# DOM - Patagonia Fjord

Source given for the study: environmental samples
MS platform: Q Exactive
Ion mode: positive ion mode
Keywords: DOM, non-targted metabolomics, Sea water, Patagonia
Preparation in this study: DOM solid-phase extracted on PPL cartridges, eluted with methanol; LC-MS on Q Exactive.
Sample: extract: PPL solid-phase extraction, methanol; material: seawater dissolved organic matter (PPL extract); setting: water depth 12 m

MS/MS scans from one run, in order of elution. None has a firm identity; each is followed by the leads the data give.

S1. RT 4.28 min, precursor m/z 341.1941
93.070  42 <C7H9+> / 99.044  41 <C5H7O2+> / 111.080  181 <C7H11O+> / 125.096  104 <C8H13O+> / 153.091  83 <C9H13O2+> / 171.102  46 <C9H15O3+> / 189.091  36 / 203.107  41 <C13H15O2+> / 209.122  33 / 217.087  34 / 231.102  35 / 277.108  64 / 295.175  54 / 305.103  40 / 309.168  63 <C15H26NaO5+ (loss of CH4O)> / 323.111  42 / 323.183  161 <C16H28NaO5+ (loss of H2O)> / 341.194  1000 <precursor>
Call: Likely formula C16H30O6 ([M+Na]+, ion C16H30NaO6+). Estimated probability 0.88.

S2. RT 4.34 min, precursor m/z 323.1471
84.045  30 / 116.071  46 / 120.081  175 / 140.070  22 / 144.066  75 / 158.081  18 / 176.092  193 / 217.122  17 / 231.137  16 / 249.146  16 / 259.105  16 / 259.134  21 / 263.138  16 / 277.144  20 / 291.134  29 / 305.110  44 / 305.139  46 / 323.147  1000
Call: By mass alone: 158.081 C7H12NO3+, 144.066 C6H10NO3+, 140.070 C7H10NO2+, 120.081 C8H10N+, 116.071 C5H10NO2+, 84.045 C4H6NO+. Commonly read as 120.081 (phenylalanine immonium), 84.045 (glutamate or glutamine fragment), though other structures fit.

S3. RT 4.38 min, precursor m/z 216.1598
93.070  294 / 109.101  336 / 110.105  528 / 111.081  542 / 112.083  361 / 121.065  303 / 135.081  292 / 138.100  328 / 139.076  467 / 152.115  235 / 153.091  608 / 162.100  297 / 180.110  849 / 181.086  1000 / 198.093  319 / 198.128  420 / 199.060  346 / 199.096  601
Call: Ion formula probably C11H22NO3+.

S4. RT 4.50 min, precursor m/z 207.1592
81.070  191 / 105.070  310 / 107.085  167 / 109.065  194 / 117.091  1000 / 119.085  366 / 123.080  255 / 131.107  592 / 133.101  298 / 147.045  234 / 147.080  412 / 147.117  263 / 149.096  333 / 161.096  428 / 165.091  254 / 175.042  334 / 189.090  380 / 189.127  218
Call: Likely formula C10H22O4 ([M+H]+, ion C10H23O4+).

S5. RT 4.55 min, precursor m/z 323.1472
93.070  22 <C7H9+> / 109.065  24 <C7H9O+> / 123.081  22 / 124.076  29 / 133.101  22 <C10H13+> / 145.101  21 <C11H13+> / 159.117  23 <C12H15+> / 161.096  24 <C11H13O+> / 173.096  24 <C12H13O+> / 217.122  24 <C14H17O2+> / 245.115  22 <C13H18NaO3+ (loss of C2H6O3)> / 259.133  33 / 277.108  25 / 287.128  33 / 291.132  41 / 305.103  22 / 305.136  147 <C15H22NaO5+ (loss of H2O)> / 323.146  1000 <precursor>
Call: Ion formula probably C15H24NaO6+. Estimated probability 0.60.

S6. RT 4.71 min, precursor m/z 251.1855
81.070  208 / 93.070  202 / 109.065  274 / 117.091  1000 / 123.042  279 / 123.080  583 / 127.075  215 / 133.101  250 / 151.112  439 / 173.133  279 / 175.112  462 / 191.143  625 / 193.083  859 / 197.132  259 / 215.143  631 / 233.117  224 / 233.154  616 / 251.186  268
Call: Likely formula C12H26O5 ([M+H]+, ion C12H27O5+).

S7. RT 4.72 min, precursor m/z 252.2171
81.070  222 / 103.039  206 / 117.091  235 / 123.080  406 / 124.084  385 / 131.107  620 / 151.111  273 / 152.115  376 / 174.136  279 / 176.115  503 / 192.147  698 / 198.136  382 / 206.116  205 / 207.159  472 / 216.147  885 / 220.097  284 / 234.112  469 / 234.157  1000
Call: Ion formula probably C12H30NO4+.

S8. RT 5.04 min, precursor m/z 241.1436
99.044  903 <C5H7O2+> / 107.086  403 <C8H11+> / 109.065  375 <C7H9O+> / 111.080  319 <C7H11O+> / 121.101  495 / 123.080  723 / 127.075  645 <C7H11O2+> / 139.075  277 <C8H11O2+> / 145.101  302 <C11H13+ (loss of C2H8O4)> / 149.096  309 <C10H13O+ (loss of C3H8O3)> / 159.065  329 <C7H11O4+ (loss of C6H10)> / 163.112  514 <C11H15O+ (loss of C2H6O3)> / 165.091  334 <C10H13O2+ (loss of C3H8O2)> / 181.047  1000 / 181.122  739 <C11H17O2+ (loss of C2H4O2)> / 183.102  506 <C10H15O3+ (loss of C3H6O)> / 223.133  672 <C13H19O3+ (loss of H2O)> / 241.143  518 <precursor>
Call: Likely formula C13H20O4 ([M+H]+, ion C13H21O4+). Estimated probability 0.77.

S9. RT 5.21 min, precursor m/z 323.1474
95.049  43 <C6H7O+> / 99.044  58 <C5H7O2+> / 109.065  38 <C7H9O+> / 119.086  38 <C9H11+> / 123.042  80 <C5H8NaO2+> / 161.096  33 <C11H13O+> / 171.117  38 <C13H15+> / 203.106  34 <C13H15O2+> / 217.122  34 <C14H17O2+> / 231.137  41 <C15H19O2+ (loss of H5NaO4)> / 245.117  34 <C15H17O3+ (loss of H7NaO3)> / 259.133  59 / 277.144  38 / 287.128  42 / 287.164  33 / 305.138  102 / 305.175  43 / 323.147  1000 <precursor>
Call: Ion formula probably C15H24NaO6+. This scan alone may not settle the call. Estimated probability 0.80.

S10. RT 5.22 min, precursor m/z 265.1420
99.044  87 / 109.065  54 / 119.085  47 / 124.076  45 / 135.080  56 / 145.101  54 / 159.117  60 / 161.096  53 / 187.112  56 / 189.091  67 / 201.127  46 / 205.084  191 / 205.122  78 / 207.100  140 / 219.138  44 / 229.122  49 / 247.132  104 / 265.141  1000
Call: Losses from the precursor: H2O to 247.132, 2 H2O to 229.122, CH2O2 to 219.138. By mass alone: 159.117 C12H15+, 145.101 C11H13+, 135.080 C9H11O+, 119.085 C9H11+, 109.065 C7H9O+, 99.044 C5H7O2+.

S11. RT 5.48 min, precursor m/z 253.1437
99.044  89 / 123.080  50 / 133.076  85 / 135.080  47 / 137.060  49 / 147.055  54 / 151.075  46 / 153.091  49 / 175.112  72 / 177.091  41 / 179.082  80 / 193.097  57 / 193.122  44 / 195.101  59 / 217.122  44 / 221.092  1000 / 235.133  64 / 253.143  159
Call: Ion formula probably C14H21O4+. Much of the strong signal is not assigned to this ion.

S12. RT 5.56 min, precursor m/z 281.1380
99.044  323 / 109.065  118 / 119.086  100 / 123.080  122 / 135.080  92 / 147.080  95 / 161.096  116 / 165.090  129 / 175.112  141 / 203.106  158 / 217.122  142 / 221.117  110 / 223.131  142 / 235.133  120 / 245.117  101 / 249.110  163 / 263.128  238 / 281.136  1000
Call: Losses from the precursor: H2O to 263.128, CH2O2 to 235.133, C2H4O2 to 221.117, CH2O2 + H2O to 217.122. By mass alone: 135.080 C9H11O+, 119.086 C9H11+, 109.065 C7H9O+, 99.044 C5H7O2+.

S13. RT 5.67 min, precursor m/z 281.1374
99.044  100 <C5H7O2+> / 109.065  62 <C7H9O+> / 123.080  67 / 151.075  59 <C9H11O2+> / 161.096  58 <C11H13O+> / 165.091  61 <C10H13O2+> / 175.112  69 <C12H15O+> / 179.070  61 <C10H11O3+> / 203.106  80 <C13H15O2+ (loss of H7NaO3)> / 217.122  66 / 221.080  55 / 221.117  78 <C13H17O3+ (loss of H5NaO2)> / 235.133  68 / 245.118  59 / 249.110  446 <C12H18NaO4+ (loss of CH4O)> / 263.128  136 / 263.164  284 / 281.136  1000 <precursor>
Call: Likely formula C13H22O5 ([M+Na]+, ion C13H22NaO5+). Estimated probability 0.77.

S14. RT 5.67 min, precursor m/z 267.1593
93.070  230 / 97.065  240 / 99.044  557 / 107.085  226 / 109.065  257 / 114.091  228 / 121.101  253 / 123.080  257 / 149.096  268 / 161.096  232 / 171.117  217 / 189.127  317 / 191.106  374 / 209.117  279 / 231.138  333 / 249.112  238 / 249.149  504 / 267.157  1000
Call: Losses from the precursor: H2O to 249.149, 2 H2O to 231.138. By mass alone: 149.096 C10H13O+, 114.091 C6H12NO+, 109.065 C7H9O+, 107.085 C8H11+, 99.044 C5H7O2+, 97.065 C6H9O+, 93.070 C7H9+.

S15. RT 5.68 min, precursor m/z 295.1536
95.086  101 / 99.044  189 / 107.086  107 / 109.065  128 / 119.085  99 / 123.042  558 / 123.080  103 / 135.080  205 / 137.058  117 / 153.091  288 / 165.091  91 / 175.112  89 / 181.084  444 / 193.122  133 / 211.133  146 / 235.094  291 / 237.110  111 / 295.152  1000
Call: By mass alone: 153.091 C9H13O2+, 135.080 C9H11O+, 119.085 C9H11+, 109.065 C7H9O+, 107.086 C8H11+, 99.044 C5H7O2+, 95.086 C7H11+.

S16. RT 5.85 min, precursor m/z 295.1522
99.044  80 <C5H7O2+> / 109.065  100 <C7H9O+> / 119.086  63 <C9H11+> / 123.042  351 <C5H8NaO2+> / 123.080  56 / 125.096  122 <C8H13O+> / 135.080  56 <C9H11O+> / 137.058  104 <C6H10NaO2+> / 139.075  60 <C8H11O2+> / 161.096  70 <C11H13O+> / 167.107  65 <C10H15O2+> / 181.084  258 <C8H14NaO3+> / 203.106  67 <C13H15O2+ (loss of CH9NaO3)> / 217.122  62 <C14H17O2+ (loss of H7NaO3)> / 235.131  83 <C12H20NaO3+ (loss of C2H4O2)> / 237.110  68 <C11H18NaO4+ (loss of C3H6O)> / 277.143  91 / 295.151  1000 <precursor>
Call: Ion formula probably C14H24NaO5+. This scan alone may not settle the call. Estimated probability 0.73.

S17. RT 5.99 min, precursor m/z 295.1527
93.070  74 <C7H9+> / 99.044  115 <C5H7O2+> / 107.086  101 <C8H11+> / 109.065  137 <C7H9O+> / 111.080  87 <C7H11O+> / 123.080  172 / 125.096  96 <C8H13O+> / 135.080  78 <C9H11O+> / 149.096  74 <C10H13O+> / 153.091  78 <C9H13O2+> / 167.107  149 <C10H15O2+> / 177.090  110 <C11H13O2+> / 189.127  73 <C13H17O+> / 217.122  90 <C14H17O2+ (loss of H7NaO3)> / 231.138  71 / 235.131  257 <C12H20NaO3+ (loss of C2H4O2)> / 277.143  164 / 295.152  1000 <precursor>
Call: Ion formula probably C14H24NaO5+. This scan alone may not settle the call. Estimated probability 0.63.

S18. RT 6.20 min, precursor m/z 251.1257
81.070  139 <C6H9+> / 85.065  259 <C5H9O+> / 93.070  1000 <C7H9+> / 99.044  188 <C5H7O2+> / 105.070  238 <C8H9+> / 107.086  255 <C8H11+> / 109.065  214 <C7H9O+> / 111.080  149 <C7H11O+> / 123.080  385 / 125.096  140 <C8H13O+> / 133.101  899 <C10H13+> / 135.080  160 <C9H11O+> / 149.096  139 <C10H13O+> / 151.112  534 <C10H15O+> / 169.122  243 <C10H17O2+ (loss of C2H3NaO2)> / 175.112  241 <C12H15O+ (loss of H5NaO3)> / 233.154  205 / 251.126  792 <precursor>
Call: Likely formula C12H20O4 ([M+Na]+, ion C12H20NaO4+). This scan alone may not settle the call. Estimated probability 0.74.

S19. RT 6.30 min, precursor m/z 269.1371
93.070  96 <C7H9+> / 99.044  184 <C5H7O2+> / 107.085  122 <C8H11+> / 109.065  167 <C7H9O+> / 121.101  90 / 123.080  226 / 133.101  92 <C10H13+> / 135.080  118 <C9H11O+> / 139.075  105 <C8H11O2+> / 149.096  140 <C10H13O+> / 163.112  95 <C11H15O+> / 175.112  92 <C12H15O+ (loss of H7NaO4)> / 191.107  146 <C12H15O2+ (loss of H7NaO3)> / 209.117  107 <C12H17O3+ (loss of H5NaO2)> / 233.153  112 / 251.127  138 / 251.164  105 / 269.136  1000 <precursor>
Call: Ion formula probably C12H22NaO5+. Another ion of the same compound would help confirm this. Estimated probability 0.72.

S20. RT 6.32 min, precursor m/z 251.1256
85.065  227 <C5H9O+> / 93.070  616 <C7H9+> / 95.086  114 <C7H11+> / 99.044  174 <C5H7O2+> / 105.070  190 <C8H9+> / 107.086  177 <C8H11+> / 109.065  177 <C7H9O+> / 123.080  315 / 125.096  273 <C8H13O+> / 133.101  574 <C10H13+> / 147.117  119 <C11H15+> / 149.096  111 <C10H13O+> / 151.112  362 <C10H15O+> / 157.101  119 <C12H13+ (loss of H7NaO4)> / 169.122  187 <C10H17O2+ (loss of C2H3NaO2)> / 175.112  237 <C12H15O+ (loss of H5NaO3)> / 233.153  151 / 251.125  1000 <precursor>
Call: Ion formula probably C12H20NaO4+. Estimated probability 0.69.

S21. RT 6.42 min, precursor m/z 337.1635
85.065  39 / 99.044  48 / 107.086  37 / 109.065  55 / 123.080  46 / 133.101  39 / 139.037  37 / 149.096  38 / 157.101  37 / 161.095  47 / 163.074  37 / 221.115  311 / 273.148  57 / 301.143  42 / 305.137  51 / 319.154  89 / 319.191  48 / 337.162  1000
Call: Losses from the precursor: H2O to 319.154, CH4O to 305.137. By mass alone: 157.101 C12H13+, 149.096 C10H13O+, 133.101 C10H13+, 109.065 C7H9O+, 107.086 C8H11+, 99.044 C5H7O2+, 85.065 C5H9O+.

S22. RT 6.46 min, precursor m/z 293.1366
99.044  45 <C5H7O2+> / 101.060  37 <C5H9O2+> / 107.085  40 <C8H11+> / 109.065  61 <C7H9O+> / 123.042  147 <C5H8NaO2+> / 123.080  67 / 135.080  37 <C9H11O+> / 159.081  41 <C11H11O+> / 159.117  44 <C12H15+> / 173.096  43 <C12H13O+> / 175.112  37 <C12H15O+> / 179.068  163 <C8H12NaO3+> / 187.112  43 <C13H15O+> / 233.116  63 <C14H17O3+ (loss of H5NaO2)> / 247.133  44 / 275.128  60 / 275.164  61 / 293.136  1000 <precursor>
Call: Ion formula probably C14H22NaO5+. Estimated probability 0.64.

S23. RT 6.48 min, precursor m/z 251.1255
85.065  40 <C5H9O+> / 93.070  114 <C7H9+> / 99.044  44 <C5H7O2+> / 105.070  38 <C8H9+> / 107.086  41 <C8H11+> / 109.065  37 <C7H9O+> / 111.080  29 <C7H11O+> / 123.080  61 / 133.101  105 <C10H13+> / 135.080  30 <C9H11O+> / 145.101  32 <C11H13+> / 151.112  61 <C10H15O+> / 169.122  53 <C10H17O2+ (loss of C2H3NaO2)> / 175.112  49 <C12H15O+ (loss of H5NaO3)> / 191.106  28 <C12H15O2+ (loss of H5NaO2)> / 233.117  39 / 233.153  47 / 251.125  1000 <precursor>
Call: Ion formula probably C12H20NaO4+. Estimated probability 0.69.

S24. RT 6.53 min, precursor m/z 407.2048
167.068  44 <C7H12NaO3+> / 233.115  65 <C12H18NaO3+> / 251.125  753 <C12H20NaO4+> / 265.141  54 <C13H22NaO4+> / 291.157  27 / 293.136  112 <C14H22NaO5+> / 309.167  30 <C15H26NaO5+ (loss of C5H6O2)> / 389.197  54 / 407.204  1000 <precursor>
Call: Likely formula C20H32O7 ([M+Na]+, ion C20H32NaO7+). This scan alone may not settle the call. Estimated probability 0.85.

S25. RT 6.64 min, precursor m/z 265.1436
99.044  189 <C5H7O2+> / 109.028  367 <C6H5O2+> / 109.065  166 <C7H9O+> / 110.032  205 / 123.080  157 / 135.080  139 <C9H11O+> / 145.101  187 <C11H13+> / 149.096  135 <C10H13O+> / 159.117  155 <C12H15+> / 187.112  215 <C13H15O+ (loss of C2H6O3)> / 189.091  152 <C12H13O2+ (loss of C3H8O2)> / 201.127  151 <C14H17O+ (loss of CH2O2 + H2O)> / 205.122  310 <C13H17O2+ (loss of C2H4O2)> / 219.138  138 <C14H19O2+ (loss of CH2O2)> / 229.122  143 <C15H17O2+ (loss of 2 H2O)> / 247.133  347 <C15H19O3+ (loss of H2O)> / 248.136  520 / 265.142  1000 <precursor>
Call: The ion is C15H21O4+. Estimated probability 1.00.
